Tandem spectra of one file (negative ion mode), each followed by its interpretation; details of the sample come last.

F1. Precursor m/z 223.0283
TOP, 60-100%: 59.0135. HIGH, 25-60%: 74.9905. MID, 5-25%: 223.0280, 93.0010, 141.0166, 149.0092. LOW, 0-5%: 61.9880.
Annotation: Tentative formulas, best first: C7H11O6S- (score 0.75, explains 70%); C10H8ClN2O2- (score 0.11, explains 37%). Top candidate: [M-H]- of C7H12O6S. Under C7H11O6S-: assigned ions: 149.0092 C4H5O6-, 93.0010 C2H5O2S-, 74.9905 C2H3OS-, 59.0135 C2H3O2-. RT = 7 s Energy setting: 35.

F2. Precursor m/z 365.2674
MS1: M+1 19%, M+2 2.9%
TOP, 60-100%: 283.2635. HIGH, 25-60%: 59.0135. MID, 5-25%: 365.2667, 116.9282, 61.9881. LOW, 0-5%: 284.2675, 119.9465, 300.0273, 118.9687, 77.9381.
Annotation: Fragments with one fitting formula: 59.0135 C2H3O2-. Tentative formulas, best first: C20H36F3O2- (score 0.13, explains 53%). RT = 9 s Energy setting: 35.

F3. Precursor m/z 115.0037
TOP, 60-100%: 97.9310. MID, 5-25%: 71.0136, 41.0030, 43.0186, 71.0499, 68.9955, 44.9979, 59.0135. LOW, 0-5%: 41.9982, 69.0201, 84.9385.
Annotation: The ion is C4H3O4-. The spectrum may be mixed. RT = 9 s Energy setting: 35.

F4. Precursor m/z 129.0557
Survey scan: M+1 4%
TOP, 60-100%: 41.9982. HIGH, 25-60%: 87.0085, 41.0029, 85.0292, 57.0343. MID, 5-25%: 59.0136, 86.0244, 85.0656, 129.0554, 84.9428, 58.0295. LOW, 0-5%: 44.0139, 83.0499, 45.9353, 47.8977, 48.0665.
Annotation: The ion is C6H9O3-. Confidence 1.00. RT = 53 s Energy setting: 35.
Fragment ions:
41.0029 C2HO-
57.0343 C3H5O-
59.0136 C2H3O2-
83.0499 C5H7O-
85.0292 C4H5O2-
85.0656 C5H9O-
87.0085 C3H3O3-
129.0554 C6H9O3- precursor

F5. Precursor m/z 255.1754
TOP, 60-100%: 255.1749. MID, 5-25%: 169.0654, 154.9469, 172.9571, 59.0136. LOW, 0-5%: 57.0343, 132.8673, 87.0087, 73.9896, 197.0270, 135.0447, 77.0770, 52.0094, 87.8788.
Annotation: Fragments with one fitting formula: 57.0343 C3H5O-. The spectrum may be mixed. RT = 63 s Energy setting: 35.

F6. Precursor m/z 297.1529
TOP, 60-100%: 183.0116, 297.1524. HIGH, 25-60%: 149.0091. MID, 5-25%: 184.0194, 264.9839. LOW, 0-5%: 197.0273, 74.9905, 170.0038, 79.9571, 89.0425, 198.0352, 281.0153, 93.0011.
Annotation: Tentatively 4-decan-3-ylbenzenesulfonic acid, CCCCCCCC(CC)c1ccc(S(=O)(=O)O)cc1 or a related isomer (C16H26O3S, [M-H]-). Class: Benzene and substituted derivatives. Confidence 0.51. The spectrum may be mixed. RT = 63 s Energy setting: 35.
Fragment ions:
183.0116 C8H7O3S-
197.0273 C9H9O3S-
297.1524 C16H25O3S- precursor
Chance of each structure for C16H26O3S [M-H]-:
8% 4-decan-3-ylbenzenesulfonic acid, CCCCCCCC(CC)c1ccc(S(=O)(=O)O)cc1
3% 4-decan-2-ylbenzenesulfonic acid, CCCCCCCCC(C)c1ccc(S(=O)(=O)O)cc1
89% not listed

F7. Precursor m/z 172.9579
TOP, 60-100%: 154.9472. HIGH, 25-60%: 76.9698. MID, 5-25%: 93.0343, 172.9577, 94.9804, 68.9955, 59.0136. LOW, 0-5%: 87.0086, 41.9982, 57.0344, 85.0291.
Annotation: Reads as inorganic or metal-containing ion. Confidence 0.80. RT = 64 s Energy setting: 35.

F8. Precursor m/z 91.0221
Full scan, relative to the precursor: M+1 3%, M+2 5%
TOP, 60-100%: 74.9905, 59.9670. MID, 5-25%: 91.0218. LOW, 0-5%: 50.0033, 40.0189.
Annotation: Tentative formulas, best first: C3H7OS- (score 0.69, explains 76%). Top candidate: [M-H]- of C3H8OS. RT = 64 s Energy setting: 35.

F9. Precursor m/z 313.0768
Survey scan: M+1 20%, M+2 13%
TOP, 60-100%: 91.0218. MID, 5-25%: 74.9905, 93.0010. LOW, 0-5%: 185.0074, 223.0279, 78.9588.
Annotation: Tentative formulas, best first: C15H13N4O2S- (score 0.45, explains 72%). RT = 65 s Energy setting: 35.

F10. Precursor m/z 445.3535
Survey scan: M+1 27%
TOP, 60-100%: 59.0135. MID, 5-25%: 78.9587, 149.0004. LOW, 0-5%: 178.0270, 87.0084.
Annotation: Fragments with one fitting formula: 59.0135 C2H3O2-. Tentative formulas, best first: C25H49O6- (score 0.86, explains 73%). RT = 66 s Energy setting: 35.

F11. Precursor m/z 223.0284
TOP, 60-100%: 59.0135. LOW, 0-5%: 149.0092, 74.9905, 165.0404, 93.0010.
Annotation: Tentative formulas, best first: C7H11O6S- (score 0.90, explains 100%). Top candidate: [M-H]- of C7H12O6S. Under C7H11O6S-: fragment formulas: 149.0092 C4H5O6-, 59.0135 C2H3O2-. RT = 69 s Energy setting: 35.

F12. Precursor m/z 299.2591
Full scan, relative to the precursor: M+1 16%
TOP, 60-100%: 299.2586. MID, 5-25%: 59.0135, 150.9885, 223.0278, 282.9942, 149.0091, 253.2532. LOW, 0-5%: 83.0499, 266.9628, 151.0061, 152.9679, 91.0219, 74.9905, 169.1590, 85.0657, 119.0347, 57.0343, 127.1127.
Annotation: Tentative composition C18H35O3-. This ion alone may not settle the call. RT = 71 s Energy setting: 35.

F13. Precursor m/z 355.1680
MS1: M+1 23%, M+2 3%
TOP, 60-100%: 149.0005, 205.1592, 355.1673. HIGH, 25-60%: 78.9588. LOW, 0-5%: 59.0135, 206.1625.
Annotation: Tentative formulas, best first: C18H28O5P- (score 0.58, explains 85%). Top candidate: [M-H]- of C18H29O5P. Under C18H28O5P-: fragment formulas: 205.1592 C14H21O-, 149.0005 C4H6O4P-, 78.9588 O3P-, 59.0135 C2H3O2-. RT = 72 s Energy setting: 35.

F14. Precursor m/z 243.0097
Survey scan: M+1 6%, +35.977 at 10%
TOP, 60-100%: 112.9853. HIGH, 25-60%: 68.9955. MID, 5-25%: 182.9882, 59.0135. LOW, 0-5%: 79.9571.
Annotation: Tentative composition C5H5F6O4-. Confidence 0.66. RT = 90 s Energy setting: 35.
Fragment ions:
59.0135 C2H3O2-
68.9955 CF3-
112.9853 C2F3O2-
182.9882 C3HF6O2-
Chance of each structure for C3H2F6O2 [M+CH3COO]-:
48% 1,1,1,3,3,3-hexafluoropropane-2,2-diol, OC(O)(C(F)(F)F)C(F)(F)F
52% not listed

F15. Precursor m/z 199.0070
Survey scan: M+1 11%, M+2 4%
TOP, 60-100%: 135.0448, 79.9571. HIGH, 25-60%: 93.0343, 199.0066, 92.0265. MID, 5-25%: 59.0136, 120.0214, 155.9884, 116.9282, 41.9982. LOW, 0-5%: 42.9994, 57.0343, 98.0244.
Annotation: [M-H]- of C8H8O4S, probably 4-acetylbenzenesulfonic acid, CC(=O)c1ccc(S(=O)(=O)O)cc1. Class: Organooxygen compounds. Confidence 0.74. RT = 91 s Energy setting: 35.
Fragment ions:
59.0136 C2H3O2-
92.0265 C6H4O-•
93.0343 C6H5O-
120.0214 C7H4O2-•
135.0448 C8H7O2-
199.0066 C8H7O4S- precursor
Chance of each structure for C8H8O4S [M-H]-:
74% 4-acetylbenzenesulfonic acid, CC(=O)c1ccc(S(=O)(=O)O)cc1
26% not listed

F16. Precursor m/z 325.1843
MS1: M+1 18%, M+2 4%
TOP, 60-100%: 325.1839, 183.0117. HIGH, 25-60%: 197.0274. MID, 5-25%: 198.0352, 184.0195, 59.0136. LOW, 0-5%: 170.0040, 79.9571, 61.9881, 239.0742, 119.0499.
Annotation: Tentatively 4-dodecan-6-ylbenzenesulfonic acid, CCCCCCC(CCCCC)c1ccc(S(=O)(=O)O)cc1 or a related isomer (C18H30O3S, [M-H]-). Class: Benzene and substituted derivatives. Confidence 0.52. RT = 92 s Energy setting: 35.
Fragment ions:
59.0136 C2H3O2-
183.0117 C8H7O3S-
184.0195 C8H8O3S-•
197.0274 C9H9O3S-
198.0352 C9H10O3S-•
325.1839 C18H29O3S- precursor
Chance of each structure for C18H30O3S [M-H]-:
30% 4-dodecan-3-ylbenzenesulfonic acid, CCCCCCCCCC(CC)c1ccc(S(=O)(=O)O)cc1
9% 4-dodecan-2-ylbenzenesulfonic acid, CCCCCCCCCCC(C)c1ccc(S(=O)(=O)O)cc1
3% 4-dodecan-6-ylbenzenesulfonic acid, CCCCCCC(CCCCC)c1ccc(S(=O)(=O)O)cc1
3% 4-(4,6,8-trimethylnonan-3-yl)benzenesulfonic acid, CCC(c1ccc(S(=O)(=O)O)cc1)C(C)CC(C)CC(C)C
55% not listed

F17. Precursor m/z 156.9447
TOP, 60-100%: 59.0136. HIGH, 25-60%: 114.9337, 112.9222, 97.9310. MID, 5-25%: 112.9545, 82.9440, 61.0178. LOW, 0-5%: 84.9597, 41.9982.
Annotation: Probably not a sample metabolite as such: nickel adduct ion, NiC5H2NNa-. Confidence 0.86. The spectrum may be mixed. RT = 95 s Energy setting: 35.

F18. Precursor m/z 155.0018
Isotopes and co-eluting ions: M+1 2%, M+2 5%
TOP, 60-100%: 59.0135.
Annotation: Tentative composition C3H7O5S-. The call may need more than this one scan. Confidence 0.84. RT = 189 s Energy setting: 35.
Fragment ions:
59.0135 C2H3O2-
Chance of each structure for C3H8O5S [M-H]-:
45% LLQ, O=S(=O)(O)CC(O)CO
3% 2,2-dihydroxypropane-1-sulfonic acid, CC(O)(O)CS(=O)(=O)O
52% not listed

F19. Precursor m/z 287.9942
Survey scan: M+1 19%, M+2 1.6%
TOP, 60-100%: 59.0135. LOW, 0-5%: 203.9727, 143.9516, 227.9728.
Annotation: Fragments with one fitting formula: 59.0135 C2H3O2-. Tentative formulas, best first: C8H8N3O5P2- (score 0.32, explains 100%). RT = 220 s Energy setting: 35.

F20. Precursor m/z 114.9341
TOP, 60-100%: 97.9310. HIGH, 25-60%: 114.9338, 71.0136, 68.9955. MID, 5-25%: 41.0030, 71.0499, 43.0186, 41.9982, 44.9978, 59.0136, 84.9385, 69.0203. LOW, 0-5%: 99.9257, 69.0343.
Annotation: Unknown. The spectrum may be mixed. RT = 265 s Energy setting: 35.

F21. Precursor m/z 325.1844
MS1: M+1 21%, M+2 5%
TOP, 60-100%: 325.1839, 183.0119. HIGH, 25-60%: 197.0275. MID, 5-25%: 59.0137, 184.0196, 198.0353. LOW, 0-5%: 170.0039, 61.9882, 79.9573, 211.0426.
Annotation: Tentatively 4-dodecan-6-ylbenzenesulfonic acid, CCCCCCC(CCCCC)c1ccc(S(=O)(=O)O)cc1 or a related isomer (C18H30O3S, [M-H]-). Class: Benzene and substituted derivatives. Confidence 0.52. RT = 274 s Energy setting: 35.
Fragment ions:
59.0137 C2H3O2-
183.0119 C8H7O3S-
184.0196 C8H8O3S-•
197.0275 C9H9O3S-
198.0353 C9H10O3S-•
325.1839 C18H29O3S- precursor
Chance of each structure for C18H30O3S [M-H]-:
30% 4-dodecan-3-ylbenzenesulfonic acid, CCCCCCCCCC(CC)c1ccc(S(=O)(=O)O)cc1
9% 4-dodecan-2-ylbenzenesulfonic acid, CCCCCCCCCCC(C)c1ccc(S(=O)(=O)O)cc1
3% 4-dodecan-6-ylbenzenesulfonic acid, CCCCCCC(CCCCC)c1ccc(S(=O)(=O)O)cc1
3% 4-(4,6,8-trimethylnonan-3-yl)benzenesulfonic acid, CCC(c1ccc(S(=O)(=O)O)cc1)C(C)CC(C)CC(C)C
55% not listed

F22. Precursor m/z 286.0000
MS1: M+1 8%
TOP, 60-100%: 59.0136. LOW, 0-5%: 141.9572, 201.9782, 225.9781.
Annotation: Fragments with one fitting formula: 59.0136 C2H3O2-. Tentative formulas, best first: C6H10ClN3O6P- (score 0.24, explains 73%); C5H10N3O7P2- (score 0.18, explains 73%). RT = 276 s Energy setting: 35.

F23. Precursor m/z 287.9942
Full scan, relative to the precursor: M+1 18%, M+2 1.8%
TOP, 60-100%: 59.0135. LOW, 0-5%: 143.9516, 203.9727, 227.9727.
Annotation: Fragments with one fitting formula: 59.0135 C2H3O2-. Tentative formulas, best first: C8H8N3O5P2- (score 0.32, explains 100%). RT = 286 s Energy setting: 35.

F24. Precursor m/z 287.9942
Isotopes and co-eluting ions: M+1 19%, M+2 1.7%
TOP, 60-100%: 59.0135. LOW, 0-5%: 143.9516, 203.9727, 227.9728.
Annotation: Fragments with one fitting formula: 59.0135 C2H3O2-. Tentative formulas, best first: C8H8N3O5P2- (score 0.23, explains 100%). RT = 350 s Energy setting: 35.

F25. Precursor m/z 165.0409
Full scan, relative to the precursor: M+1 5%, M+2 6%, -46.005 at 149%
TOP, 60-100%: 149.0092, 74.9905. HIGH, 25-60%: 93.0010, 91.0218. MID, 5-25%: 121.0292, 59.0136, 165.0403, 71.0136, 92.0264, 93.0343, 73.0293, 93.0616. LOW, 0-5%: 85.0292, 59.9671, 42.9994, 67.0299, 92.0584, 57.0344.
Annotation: Fragments with one fitting formula: 93.0343 C6H5O-, 73.0293 C3H5O2-, 71.0136 C3H3O2-, 59.0136 C2H3O2-. RT = 355 s Energy setting: 35.

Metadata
Source: Homo sapiens
Instrument: Thermo Orbitrap Fusion Lumos Tribrid
Preparation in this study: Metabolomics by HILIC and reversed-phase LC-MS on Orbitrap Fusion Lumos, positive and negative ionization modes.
Sample metadata: method: HILIC negative mode; health: leukemia, short-term responder to CD19 CAR T therapy; treatment: rapamycin (mTOR inhibitor); material: CAR-T cells
Title: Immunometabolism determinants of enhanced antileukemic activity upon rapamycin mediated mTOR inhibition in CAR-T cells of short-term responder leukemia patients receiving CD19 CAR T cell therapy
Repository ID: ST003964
